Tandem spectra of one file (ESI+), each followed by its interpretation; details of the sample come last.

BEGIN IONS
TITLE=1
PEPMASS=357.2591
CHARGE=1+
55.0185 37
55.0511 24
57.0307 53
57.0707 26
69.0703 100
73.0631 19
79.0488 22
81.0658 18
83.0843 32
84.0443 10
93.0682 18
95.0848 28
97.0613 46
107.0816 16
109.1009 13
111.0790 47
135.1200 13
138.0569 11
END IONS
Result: Tentative composition C20H37O5+. A better scan would help confirm this. Observed at 2.4 min.
Peak formulas, by exact mass: 111.0790: C7H11O+ | 109.1009: C8H13+ | 95.0848: C7H11+ | 93.0682: C7H9+ | 83.0843: C6H11+ | 73.0631: C4H9O+ | 69.0703: C5H9+ | 57.0707: C4H9+ | 55.0185: C3H3O+

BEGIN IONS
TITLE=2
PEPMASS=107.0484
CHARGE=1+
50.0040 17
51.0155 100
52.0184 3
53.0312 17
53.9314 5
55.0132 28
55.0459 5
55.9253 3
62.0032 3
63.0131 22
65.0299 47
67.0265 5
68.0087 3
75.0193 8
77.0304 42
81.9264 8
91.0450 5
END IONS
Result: Tentative composition C7H7O+. Some main peaks are unassigned, so the spectrum may be mixed. Observed at 2.0 min.

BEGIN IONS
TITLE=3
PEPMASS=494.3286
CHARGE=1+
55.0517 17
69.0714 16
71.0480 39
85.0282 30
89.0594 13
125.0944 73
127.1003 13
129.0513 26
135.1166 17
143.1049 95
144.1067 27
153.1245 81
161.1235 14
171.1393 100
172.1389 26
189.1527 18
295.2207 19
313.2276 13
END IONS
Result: Tentative composition C24H48NO9+. This ion alone may not settle the call. Observed at 2.3 min.

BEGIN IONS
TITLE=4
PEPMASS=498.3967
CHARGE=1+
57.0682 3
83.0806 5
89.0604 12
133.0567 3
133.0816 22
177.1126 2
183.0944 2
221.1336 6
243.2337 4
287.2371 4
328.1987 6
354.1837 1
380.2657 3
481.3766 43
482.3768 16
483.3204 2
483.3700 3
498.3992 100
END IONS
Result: Likely formula C25H52O8 ([M+NH4]+, ion C25H56NO8+). Likely class: Organooxygen compounds. A better scan would help confirm this. Observed at 2.5 min.
Peak formulas, by exact mass: 498.3992: C25H56NO8+ (precursor) | 481.3766: C25H53O8+ (NH3 lost) | 328.1987: C13H30NO8+ | 89.0604: C4H9O2+ | 57.0682: C4H9+
Candidates for C25H52O8 [M+NH4]+, with the chance of each: CCCCCCCCCCCOCCOCCOCCOCCOCCOCCOCCO, p=42% | something else, p=58%

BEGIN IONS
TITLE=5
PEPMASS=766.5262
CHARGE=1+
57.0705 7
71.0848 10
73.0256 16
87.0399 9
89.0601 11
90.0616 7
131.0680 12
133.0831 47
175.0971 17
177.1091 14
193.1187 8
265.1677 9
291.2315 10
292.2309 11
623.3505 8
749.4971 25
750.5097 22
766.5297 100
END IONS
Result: Composition C39H76NO13+; not identified further. A better scan would help confirm this. Observed at 2.5 min.

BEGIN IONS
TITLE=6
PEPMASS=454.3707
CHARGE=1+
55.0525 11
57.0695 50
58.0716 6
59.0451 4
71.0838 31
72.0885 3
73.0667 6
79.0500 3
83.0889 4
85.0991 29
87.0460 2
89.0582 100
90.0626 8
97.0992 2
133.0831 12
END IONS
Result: Likely formula C23H48O7 ([M+NH4]+, ion C23H52NO7+). Likely class: Organooxygen compounds. A better scan would help confirm this. Observed at 2.5 min.
Peak formulas, by exact mass: 89.0582: C4H9O2+ | 71.0838: C5H11+ | 57.0695: C4H9+ | 55.0525: C4H7+
Candidates for C23H48O7 [M+NH4]+, with the chance of each: CCCCCCCCOCC(C)OCC(C)OCC(C)OCCOCCOCCO (in silico), p=16% | something else, p=84%

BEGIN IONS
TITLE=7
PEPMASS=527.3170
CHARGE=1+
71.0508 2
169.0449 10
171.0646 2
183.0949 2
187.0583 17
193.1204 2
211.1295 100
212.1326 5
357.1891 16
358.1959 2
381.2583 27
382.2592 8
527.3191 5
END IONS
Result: [M+Na]+ of C26H48O9; probably Rha-C10-C10, CCCCCCCC(CC(=O)O)OC(=O)CC(CCCCCCC)OC1OC(C)C(O)C(O)C1O or a near isomer. Likely class: Fatty Acyls. Observed at 2.4 min.
Peak formulas, by exact mass: 527.3191: C26H48NaO9+ (precursor) | 381.2583: C20H38NaO5+ | 211.1295: C10H20NaO3+ | 169.0449: C6H10NaO4+
Candidates for C26H48O9 [M+Na]+, with the chance of each: Rha-C10-C10, CCCCCCCC(CC(=O)O)OC(=O)CC(CCCCCCC)OC1OC(C)C(O)C(O)C1O, p=80% | something else, p=20%

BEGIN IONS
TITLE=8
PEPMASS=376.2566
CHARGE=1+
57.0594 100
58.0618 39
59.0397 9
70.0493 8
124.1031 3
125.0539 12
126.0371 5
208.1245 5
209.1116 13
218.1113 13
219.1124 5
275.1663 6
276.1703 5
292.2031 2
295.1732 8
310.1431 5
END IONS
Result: Composition C21H34N3O3+; not identified further. A better scan would help confirm this. Some main peaks are unassigned, so the spectrum may be mixed. Observed at 2.1 min.

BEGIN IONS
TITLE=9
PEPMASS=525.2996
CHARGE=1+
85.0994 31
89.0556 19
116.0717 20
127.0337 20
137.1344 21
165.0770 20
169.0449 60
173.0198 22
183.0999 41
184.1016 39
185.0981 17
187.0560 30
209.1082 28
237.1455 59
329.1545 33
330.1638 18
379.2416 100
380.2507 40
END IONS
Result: Precursor loses C6H10O4 to 379.2416. Small ions: 116.0717 C5H10NO2+, 85.0994 C6H13+. Observed at 2.4 min.

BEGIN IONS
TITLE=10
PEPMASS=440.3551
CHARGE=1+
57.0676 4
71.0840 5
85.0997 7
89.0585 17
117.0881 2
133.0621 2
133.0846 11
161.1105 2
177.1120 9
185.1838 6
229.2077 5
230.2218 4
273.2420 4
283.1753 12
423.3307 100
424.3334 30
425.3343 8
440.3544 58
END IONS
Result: Tentatively CCCCCCCCCCOCCOCCOCCOCCOCCOCCO or a related isomer (C22H46O7, [M+NH4]+). Likely class: Organooxygen compounds. Observed at 2.4 min.
Peak formulas, by exact mass: 440.3544: C22H50NO7+ (precursor) | 423.3307: C22H47O7+ (NH3 lost) | 283.1753: C12H27O7+ | 177.1120: C8H17O4+ | 133.0846: C6H13O3+ | 89.0585: C4H9O2+ | 85.0997: C6H13+ | 71.0840: C5H11+
Candidates for C22H46O7 [M+NH4]+, with the chance of each: CCCCCCCCCCOCCOCCOCCOCCOCCOCCO, p=60% | CC(C)CCCCCCCOCCOCCOCCOCCOCCOCCO, p=5% | CCCCCC(CCC)COCCOCCOCCOCCOCCOCCO, p=3% | something else, p=32%

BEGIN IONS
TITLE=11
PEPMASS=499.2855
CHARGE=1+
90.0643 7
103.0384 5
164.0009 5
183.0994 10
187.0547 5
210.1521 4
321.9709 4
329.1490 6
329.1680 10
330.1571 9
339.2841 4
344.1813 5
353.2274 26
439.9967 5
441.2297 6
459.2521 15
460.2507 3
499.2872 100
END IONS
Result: Composition C24H44NaO9+; not identified further. A better scan would help confirm this. Observed at 2.3 min.

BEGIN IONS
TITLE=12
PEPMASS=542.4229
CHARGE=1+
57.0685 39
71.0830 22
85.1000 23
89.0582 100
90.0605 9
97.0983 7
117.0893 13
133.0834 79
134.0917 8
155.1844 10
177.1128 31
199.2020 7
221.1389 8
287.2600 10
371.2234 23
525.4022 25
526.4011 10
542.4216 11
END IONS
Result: Tentatively CCCCCCCCCCCOCCOCCOCCOCCOCCOCCOCCOCCO or a related isomer (C27H56O9, [M+NH4]+). Likely class: Organooxygen compounds. Observed at 2.5 min.
Peak formulas, by exact mass: 542.4216: C27H60NO9+ (precursor) | 525.4022: C27H57O9+ (NH3 lost) | 371.2234: C16H35O9+ | 221.1389: C10H21O5+ | 177.1128: C8H17O4+ | 117.0893: C6H13O2+ | 89.0582: C4H9O2+ | 85.1000: C6H13+ | 57.0685: C4H9+
Candidates for C27H56O9 [M+NH4]+, with the chance of each: CCCCCCCCCCCOCCOCCOCCOCCOCCOCCOCCOCCO, p=57% | something else, p=43%

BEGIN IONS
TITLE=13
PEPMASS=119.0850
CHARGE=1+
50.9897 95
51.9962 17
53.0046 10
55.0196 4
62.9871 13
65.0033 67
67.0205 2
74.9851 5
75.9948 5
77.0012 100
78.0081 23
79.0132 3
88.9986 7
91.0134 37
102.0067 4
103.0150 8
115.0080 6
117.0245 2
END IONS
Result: Composition C9H11+; not identified further. A better scan would help confirm this. Some main peaks are unassigned, so the spectrum may be mixed. Observed at 2.1 min.

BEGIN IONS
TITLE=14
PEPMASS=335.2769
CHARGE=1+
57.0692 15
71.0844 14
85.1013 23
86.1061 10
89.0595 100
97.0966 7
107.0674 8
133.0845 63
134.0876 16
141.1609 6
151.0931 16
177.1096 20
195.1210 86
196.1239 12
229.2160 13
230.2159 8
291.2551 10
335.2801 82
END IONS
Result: Tentatively 2-[2-[2-(2-decoxyethoxy)ethoxy]ethoxy]ethanol, CCCCCCCCCCOCCOCCOCCOCCO or a related isomer (C18H38O5, [M+H]+). Likely class: Organooxygen compounds. Observed at 2.4 min.
Peak formulas, by exact mass: 335.2801: C18H39O5+ (precursor) | 229.2160: C14H29O2+ | 195.1210: C8H19O5+ | 85.1013: C6H13+ | 71.0844: C5H11+ | 57.0692: C4H9+
Candidates for C18H38O5 [M+H]+, with the chance of each: 2-[2-[2-(2-decoxyethoxy)ethoxy]ethoxy]ethanol, CCCCCCCCCCOCCOCCOCCOCCO, p=54% | 2-[2-[2-[2-(3-methylnonoxy)ethoxy]ethoxy]ethoxy]ethanol, CCCCCCC(C)CCOCCOCCOCCOCCO, p=6% | 2-[2-[2-[2-(2-methylnonoxy)ethoxy]ethoxy]ethoxy]ethanol, CCCCCCCC(C)COCCOCCOCCOCCO, p=3% | something else, p=37%

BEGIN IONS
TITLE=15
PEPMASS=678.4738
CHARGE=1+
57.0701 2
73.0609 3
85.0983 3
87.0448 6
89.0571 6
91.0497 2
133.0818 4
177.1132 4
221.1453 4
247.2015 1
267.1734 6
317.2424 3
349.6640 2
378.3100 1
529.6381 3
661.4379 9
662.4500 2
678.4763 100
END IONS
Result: Likely formula C35H64O11 ([M+NH4]+, ion C35H68NO11+). Observed at 2.5 min.

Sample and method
Sample origin: Antarctic bacteria
Acquired on: Agilent QTOF
Treatment: untreated control
Medium: GYA
Data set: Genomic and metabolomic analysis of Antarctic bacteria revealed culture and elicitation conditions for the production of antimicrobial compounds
